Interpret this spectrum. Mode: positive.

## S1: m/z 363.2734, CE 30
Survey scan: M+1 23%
[57.0709]=14(C4H9+) [71.0863]=9(C5H11+) [109.0323]=18 [117.0737]=10 [181.0705]=31(C6H13O6+) [197.0673]=25 [219.1221]=10 [235.1175]=21(C10H19O6+) [237.1343]=100(C10H21O6+) [238.1348]=8 [253.1293]=39 [275.1880]=8 [293.1981]=46 [299.2761]=8
Annotation: Tentative composition C19H39O6+. This spectrum alone may not be enough to confirm it. (p = 0.78). Elutes at 18.3 min.

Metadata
Organism or sample type: Homo sapiens
Acquired on: Agilent 6545 QTOF
Sample: material: breast cancer cells; strain: MDA-MB-231; genotype: KDM2B knockdown (shKDM2B); extract: 80% methanol; chromatography: Reversed phase; Agilent InfityLab Poroshell 120 SB-C18 (100 x 2.1mm, 2.7um)
Title: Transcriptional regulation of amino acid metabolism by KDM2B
